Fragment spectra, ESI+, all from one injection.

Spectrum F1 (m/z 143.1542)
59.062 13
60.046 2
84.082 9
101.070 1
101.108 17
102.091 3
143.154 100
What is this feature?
Ion C8H19N2+, likely [M+H]+ of C8H18N2; structure open. Class: Organonitrogen compounds. Confidence 0.87. It comes off at 294 s.
Possible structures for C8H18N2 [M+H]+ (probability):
- N,N'-di(propan-2-yl)ethene-1,2-diamine, CC(C)NC=CNC(C)C 0.06
- N,N'-di(propan-2-yl)ethanimidamide, CC(=NC(C)C)NC(C)C 0.06
- none of these 0.88

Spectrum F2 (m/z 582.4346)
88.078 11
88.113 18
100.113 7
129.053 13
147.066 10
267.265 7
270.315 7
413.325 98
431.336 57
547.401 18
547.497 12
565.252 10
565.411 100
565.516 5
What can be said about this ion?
Ion formula probably C33H60NO7+. Confidence 0.64. It comes off at 294 s.

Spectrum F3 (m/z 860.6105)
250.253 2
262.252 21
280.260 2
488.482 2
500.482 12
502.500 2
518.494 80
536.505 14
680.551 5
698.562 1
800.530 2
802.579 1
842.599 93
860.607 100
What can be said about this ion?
Tentatively the lipid Hex2Cer 34:2;O2 (C46H85NO13, [M+H]+). Confidence 0.82. It comes off at 317 s.

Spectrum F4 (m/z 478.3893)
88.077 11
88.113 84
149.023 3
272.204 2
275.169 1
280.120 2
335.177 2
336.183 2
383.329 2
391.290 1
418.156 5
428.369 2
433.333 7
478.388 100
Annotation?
Ion formula probably C29H52NO4+. This scan alone may not settle the call. It comes off at 300 s.

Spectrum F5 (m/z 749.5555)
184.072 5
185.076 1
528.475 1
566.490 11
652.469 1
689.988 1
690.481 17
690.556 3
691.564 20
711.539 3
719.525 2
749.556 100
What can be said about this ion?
The ion is C41H79N2NaO6P+. Class: Sphingolipids. Confidence 0.99. It comes off at 327 s.

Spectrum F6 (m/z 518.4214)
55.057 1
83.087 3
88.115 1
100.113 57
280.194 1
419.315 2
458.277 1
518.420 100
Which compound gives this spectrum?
Candidate ion formulas, none certain: C32H56NO4+, score 0.74. Fragments with one fitting formula: 100.113 C6H14N+, 83.087 C6H11+. It comes off at 290 s.

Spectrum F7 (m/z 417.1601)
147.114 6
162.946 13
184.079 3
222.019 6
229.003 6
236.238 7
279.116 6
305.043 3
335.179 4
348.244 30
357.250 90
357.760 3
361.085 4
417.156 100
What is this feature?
Ion formula probably C19H31O6P2+. Some main peaks are unassigned, so the spectrum may be mixed. It comes off at 305 s.

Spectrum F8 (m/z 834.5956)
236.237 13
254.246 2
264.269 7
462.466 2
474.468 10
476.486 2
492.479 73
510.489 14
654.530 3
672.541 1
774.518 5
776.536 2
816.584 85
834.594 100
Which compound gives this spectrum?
Tentatively the lipid Hex2Cer 32:1;O2 (C44H83NO13, [M+H]+). Confidence 0.57. It comes off at 308 s.

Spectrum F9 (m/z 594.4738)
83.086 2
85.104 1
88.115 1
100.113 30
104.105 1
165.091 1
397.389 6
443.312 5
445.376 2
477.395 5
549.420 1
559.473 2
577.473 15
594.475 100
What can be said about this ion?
Candidate ion formulas, none certain: C35H64NO6+, score 0.63. Fragments with one fitting formula: 100.113 C6H14N+, 83.086 C6H11+. It comes off at 301 s.

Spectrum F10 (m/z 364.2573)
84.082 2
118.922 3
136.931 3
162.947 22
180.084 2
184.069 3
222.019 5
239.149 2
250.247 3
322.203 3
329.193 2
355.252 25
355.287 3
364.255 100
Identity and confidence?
Fragments with one fitting formula: 84.082 C5H10N+. It comes off at 328 s.

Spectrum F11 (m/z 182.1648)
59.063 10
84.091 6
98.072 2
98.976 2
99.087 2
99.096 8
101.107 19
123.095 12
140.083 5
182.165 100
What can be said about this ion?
Ion formula probably C10H20N3+. This scan alone may not settle the call. It comes off at 299 s.

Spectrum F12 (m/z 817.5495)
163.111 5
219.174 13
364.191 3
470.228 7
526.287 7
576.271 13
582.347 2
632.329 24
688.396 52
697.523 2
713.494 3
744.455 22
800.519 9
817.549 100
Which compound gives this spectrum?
Ion formula probably C48H73N4O7+. This scan alone may not settle the call. Confidence 0.67. It comes off at 301 s.

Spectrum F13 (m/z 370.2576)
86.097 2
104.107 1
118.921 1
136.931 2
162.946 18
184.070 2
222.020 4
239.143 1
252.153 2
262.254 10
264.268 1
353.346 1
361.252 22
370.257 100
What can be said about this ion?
Fragments with one fitting formula: 104.107 C5H14NO+, 86.097 C5H12N+. It comes off at 315 s.

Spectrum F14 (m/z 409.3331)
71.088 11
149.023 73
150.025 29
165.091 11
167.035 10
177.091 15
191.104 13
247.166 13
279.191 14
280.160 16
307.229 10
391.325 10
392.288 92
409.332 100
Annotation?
Ion formula probably C25H45O4+. This scan alone may not settle the call. It comes off at 295 s.

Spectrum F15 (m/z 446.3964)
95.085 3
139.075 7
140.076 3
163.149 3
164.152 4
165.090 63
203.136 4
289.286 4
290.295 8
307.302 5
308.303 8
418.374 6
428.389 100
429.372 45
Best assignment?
Candidate ion formulas, none certain: C29H52NO2+, score 0.78; C27H53NNaO2+, score 0.09. The first would be C29H51NO2 as [M+H]+. Mass differences fit NH3 to 429.372. It comes off at 300 s.

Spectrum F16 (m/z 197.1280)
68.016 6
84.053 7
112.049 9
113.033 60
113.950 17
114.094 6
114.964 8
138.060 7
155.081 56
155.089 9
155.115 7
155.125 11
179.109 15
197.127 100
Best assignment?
Mass differences fit C3H6 to 155.081. It comes off at 305 s.

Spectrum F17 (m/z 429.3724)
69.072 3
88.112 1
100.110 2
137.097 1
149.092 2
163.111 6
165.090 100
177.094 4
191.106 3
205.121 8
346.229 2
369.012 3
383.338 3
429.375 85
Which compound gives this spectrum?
The ion is C29H49O2+. This scan alone may not settle the call. Confidence 0.96. It comes off at 302 s.

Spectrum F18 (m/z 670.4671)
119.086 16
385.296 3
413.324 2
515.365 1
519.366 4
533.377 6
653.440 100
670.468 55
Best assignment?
Ion C40H64NO7+, likely [M+NH4]+ of C40H60O7; structure open. Confidence 0.79. It comes off at 324 s.
Possible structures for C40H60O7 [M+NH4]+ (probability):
- CCCCCCCCCCCCCCCCCC(=O)OCC(O)C1OC(c2ccc(C)cc2)OC2COC(c3ccc(C)cc3)OC21 0.30
- CCCCCCCCCCCCCCCCCC(=O)OCC(O)C1OC(c2ccc(C)c(C)c2)OC2COC(c3ccccc3)OC21 (in silico) 0.03
- CCCCCCCCCCCCCCCC(=O)OCC(O)C1OC(c2ccc(CC)cc2)OC2COC(c3ccc(CC)cc3)OC21 (in silico) 0.03
- none of these 0.64

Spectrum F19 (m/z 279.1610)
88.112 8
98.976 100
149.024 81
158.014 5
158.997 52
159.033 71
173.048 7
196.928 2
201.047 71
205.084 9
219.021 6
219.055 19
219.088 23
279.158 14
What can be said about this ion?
Ion formula probably C16H23O4+. Possibly formed in the source. Some main peaks are unassigned, so the spectrum may be mixed. It comes off at 295 s.

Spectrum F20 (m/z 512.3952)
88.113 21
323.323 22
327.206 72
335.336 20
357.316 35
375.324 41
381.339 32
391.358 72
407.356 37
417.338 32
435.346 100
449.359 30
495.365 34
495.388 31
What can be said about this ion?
The ion is C29H54NO6+. This scan alone may not settle the call. Confidence 0.95. It comes off at 300 s.

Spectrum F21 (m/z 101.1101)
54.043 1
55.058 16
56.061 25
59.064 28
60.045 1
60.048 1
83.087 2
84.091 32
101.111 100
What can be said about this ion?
Mass differences fit C3H6 to 59.064. It comes off at 313 s.

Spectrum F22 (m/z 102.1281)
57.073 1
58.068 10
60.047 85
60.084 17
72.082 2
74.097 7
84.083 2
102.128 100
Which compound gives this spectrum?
Ion formula probably C6H16N+. It comes off at 297 s.

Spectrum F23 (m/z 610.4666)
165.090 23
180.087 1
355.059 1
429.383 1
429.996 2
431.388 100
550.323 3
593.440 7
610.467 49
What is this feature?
Tentatively Cc1c(C)c2c(c(C)c1OC1OC(CO)C(O)C(O)C1O)CCC(C)(CCCC(C)CCCC(C)CCCC(C)C)O2 or a related isomer (C35H60O7, [M+NH4]+). Class: Prenol lipids. Confidence 0.68. It comes off at 295 s.
Possible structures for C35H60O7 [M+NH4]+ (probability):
- Cc1c(C)c2c(c(C)c1OC1OC(CO)C(O)C(O)C1O)CCC(C)(CCCC(C)CCCC(C)CCCC(C)C)O2 0.68
- Cc1c(C)c2c(c(C)c1OC1OC(C(O)CO)C(O)C1O)CCC(C)(CCCC(C)CCCC(C)CCCC(C)C)O2 0.05
- none of these 0.27

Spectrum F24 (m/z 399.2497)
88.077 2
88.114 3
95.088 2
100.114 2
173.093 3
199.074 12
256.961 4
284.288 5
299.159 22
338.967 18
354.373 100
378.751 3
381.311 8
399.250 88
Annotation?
Ion formula probably C18H40O7P+. It comes off at 298 s.

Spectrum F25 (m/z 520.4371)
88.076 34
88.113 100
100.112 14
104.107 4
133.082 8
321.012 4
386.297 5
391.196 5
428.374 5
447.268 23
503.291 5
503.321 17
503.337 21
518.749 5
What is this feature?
Candidate ion formulas, none certain: C32H58NO4+, score 0.31. Fragments with one fitting formula: 100.112 C6H14N+, 88.113 C5H14N+, 88.076 C4H10NO+. It comes off at 302 s.

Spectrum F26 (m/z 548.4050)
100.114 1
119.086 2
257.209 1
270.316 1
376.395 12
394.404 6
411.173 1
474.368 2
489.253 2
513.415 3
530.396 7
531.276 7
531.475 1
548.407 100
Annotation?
Mass differences fit H2O to 530.396. Fragments with one fitting formula: 119.086 C9H11+. It comes off at 289 s.

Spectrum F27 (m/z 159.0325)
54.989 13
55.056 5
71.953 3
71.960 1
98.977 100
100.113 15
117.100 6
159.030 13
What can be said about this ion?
Likely inorganic or metal-containing ion. Confidence 0.80. It comes off at 299 s.

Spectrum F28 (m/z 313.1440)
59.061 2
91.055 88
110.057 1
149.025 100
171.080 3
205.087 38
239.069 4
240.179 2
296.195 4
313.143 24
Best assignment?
[M+H]+ of C19H20O4; probably Benzyl butyl phthalate, CCCCOC(=O)c1ccccc1C(=O)OCc1ccccc1 or a near isomer. Class: Benzene and substituted derivatives. Confidence 0.81. It comes off at 305 s.
Possible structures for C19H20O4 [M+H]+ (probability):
- Benzyl butyl phthalate, CCCCOC(=O)c1ccccc1C(=O)OCc1ccccc1 0.45
- none of these 0.55

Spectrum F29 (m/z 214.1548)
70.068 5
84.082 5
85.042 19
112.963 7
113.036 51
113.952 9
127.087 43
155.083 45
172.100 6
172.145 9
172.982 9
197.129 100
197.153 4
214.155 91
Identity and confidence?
Ion C10H20N3O2+, likely [M+H]+ of C10H19N3O2; structure open. This scan alone may not settle the call. Confidence 0.75. It comes off at 305 s.

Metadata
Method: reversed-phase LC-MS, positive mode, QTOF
Run type: pooled QC
Dataset: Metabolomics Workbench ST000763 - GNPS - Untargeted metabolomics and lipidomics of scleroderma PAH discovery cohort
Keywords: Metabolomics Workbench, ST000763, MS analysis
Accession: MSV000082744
